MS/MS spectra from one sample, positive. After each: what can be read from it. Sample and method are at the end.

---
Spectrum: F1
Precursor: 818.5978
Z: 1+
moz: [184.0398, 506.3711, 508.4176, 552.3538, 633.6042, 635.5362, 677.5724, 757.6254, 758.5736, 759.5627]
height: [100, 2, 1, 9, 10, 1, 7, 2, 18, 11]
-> Best ion formula, uncertain: C48H85NO7P+. A better scan would help confirm this. Eluted at 42.4 min.

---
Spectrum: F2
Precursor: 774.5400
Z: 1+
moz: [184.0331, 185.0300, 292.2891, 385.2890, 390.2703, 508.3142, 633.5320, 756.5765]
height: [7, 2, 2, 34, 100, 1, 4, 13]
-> Best ion formula, uncertain: C45H77NO7P+. A better scan would help confirm this. Eluted at 42.5 min.

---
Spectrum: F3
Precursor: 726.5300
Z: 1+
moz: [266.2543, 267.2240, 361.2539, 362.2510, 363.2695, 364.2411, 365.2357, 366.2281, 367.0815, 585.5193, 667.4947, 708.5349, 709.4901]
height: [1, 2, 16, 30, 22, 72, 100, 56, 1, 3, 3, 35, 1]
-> Best ion formula, uncertain: C41H75NO7P+. The selected precursor is its M+2 isotope peak. Eluted at 42.6 min.

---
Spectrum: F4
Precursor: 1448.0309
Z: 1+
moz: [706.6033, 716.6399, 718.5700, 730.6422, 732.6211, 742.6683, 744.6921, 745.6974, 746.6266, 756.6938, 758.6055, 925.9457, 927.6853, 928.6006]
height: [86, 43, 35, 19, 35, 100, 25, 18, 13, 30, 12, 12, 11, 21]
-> Best ion formula, uncertain: C82H149N2O14P2+. Another ion of the same compound would help confirm this. Some main peaks are unassigned, so the spectrum may be mixed. Eluted at 42.7 min.

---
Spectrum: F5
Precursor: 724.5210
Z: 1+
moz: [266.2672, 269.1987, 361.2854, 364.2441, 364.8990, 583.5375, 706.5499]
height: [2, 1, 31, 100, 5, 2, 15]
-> Composition C41H75NO7P+; not identified further. Class: Glycerophospholipids. A better scan would help confirm this. Estimated probability 0.91. Eluted at 43.0 min.
Peak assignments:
364.2441 C21H34NO4+

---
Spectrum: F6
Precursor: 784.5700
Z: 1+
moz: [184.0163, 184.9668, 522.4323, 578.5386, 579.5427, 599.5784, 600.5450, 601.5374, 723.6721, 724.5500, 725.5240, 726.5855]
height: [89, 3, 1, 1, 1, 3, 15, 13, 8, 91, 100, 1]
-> Best ion formula, uncertain: C42H82NNaO8P+. The selected precursor is its M+2 isotope peak. Eluted at 43.2 min.

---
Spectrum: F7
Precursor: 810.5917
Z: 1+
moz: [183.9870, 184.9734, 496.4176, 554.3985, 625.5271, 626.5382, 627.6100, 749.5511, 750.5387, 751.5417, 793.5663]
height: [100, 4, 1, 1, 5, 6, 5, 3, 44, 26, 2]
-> Best ion formula, uncertain: C46H85NO8P+. Eluted at 43.4 min.

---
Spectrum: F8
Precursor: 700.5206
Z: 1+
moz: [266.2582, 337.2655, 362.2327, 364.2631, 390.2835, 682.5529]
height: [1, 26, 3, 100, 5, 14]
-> Composition C39H75NO7P+; not identified further. A better scan would help confirm this. Eluted at 43.6 min.

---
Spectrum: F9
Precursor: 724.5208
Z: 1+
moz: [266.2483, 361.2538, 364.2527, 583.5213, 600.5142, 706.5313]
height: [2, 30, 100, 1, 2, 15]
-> Composition C41H75NO7P+; not identified further. A better scan would help confirm this. Eluted at 44.1 min.

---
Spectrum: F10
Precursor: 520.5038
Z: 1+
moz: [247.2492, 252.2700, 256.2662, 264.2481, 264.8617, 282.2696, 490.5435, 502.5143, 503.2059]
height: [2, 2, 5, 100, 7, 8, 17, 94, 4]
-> Composition C34H66NO2+; not identified further. A better scan would help confirm this. Some main peaks are unassigned, so the spectrum may be mixed. Eluted at 44.2 min.

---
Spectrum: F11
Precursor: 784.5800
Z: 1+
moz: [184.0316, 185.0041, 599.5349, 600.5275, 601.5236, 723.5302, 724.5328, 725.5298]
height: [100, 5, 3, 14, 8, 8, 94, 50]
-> Best ion formula, uncertain: C44H83NO8P+. A better scan would help confirm this. Estimated probability 0.82. Eluted at 44.2 min.
Peak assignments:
723.5302 C42H76O7P+ (loss of C2H7NO)
724.5328 C42H77O7P+•
725.5298 C41H76NO7P+•

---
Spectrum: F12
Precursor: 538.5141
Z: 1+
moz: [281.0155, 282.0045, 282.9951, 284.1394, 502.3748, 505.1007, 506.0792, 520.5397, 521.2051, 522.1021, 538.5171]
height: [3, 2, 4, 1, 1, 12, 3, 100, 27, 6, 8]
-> Best ion formula, uncertain: C34H68NO3+. A better scan would help confirm this. Some main peaks are unassigned, so the spectrum may be mixed. Eluted at 44.2 min.

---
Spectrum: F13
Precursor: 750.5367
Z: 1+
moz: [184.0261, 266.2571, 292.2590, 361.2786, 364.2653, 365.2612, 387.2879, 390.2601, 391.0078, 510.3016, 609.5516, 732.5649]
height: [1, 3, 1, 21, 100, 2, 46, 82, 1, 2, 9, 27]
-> Composition C43H77NO7P+; not identified further. Eluted at 44.3 min.

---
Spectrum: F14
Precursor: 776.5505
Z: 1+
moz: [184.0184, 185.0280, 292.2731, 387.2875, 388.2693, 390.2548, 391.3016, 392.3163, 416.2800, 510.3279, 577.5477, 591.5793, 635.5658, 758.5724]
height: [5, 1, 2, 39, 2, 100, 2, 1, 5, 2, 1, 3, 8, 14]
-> Best ion formula, uncertain: C45H79NO7P+. A better scan would help confirm this. Eluted at 44.3 min.

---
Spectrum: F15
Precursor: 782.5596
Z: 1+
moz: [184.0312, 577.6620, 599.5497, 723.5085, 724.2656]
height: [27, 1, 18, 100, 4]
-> A weak lead: PC 34:1, C42H82NO8P, [M+Na]+. Estimated probability 0.52. Eluted at 44.4 min.
Peak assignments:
599.5497 C37H76O3P+

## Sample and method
Sample origin: Homo sapiens
Acquired on: LTQ Orbitrap Velos
Study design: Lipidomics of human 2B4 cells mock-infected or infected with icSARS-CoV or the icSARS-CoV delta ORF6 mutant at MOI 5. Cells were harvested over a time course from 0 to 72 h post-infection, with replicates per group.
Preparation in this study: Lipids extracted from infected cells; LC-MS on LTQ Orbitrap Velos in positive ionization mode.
Treatment: mock infection
Dose: MOI 5
Strain: 2B4
Method: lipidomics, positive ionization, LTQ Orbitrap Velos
Material: cells
Time: 12 h post-infection
Data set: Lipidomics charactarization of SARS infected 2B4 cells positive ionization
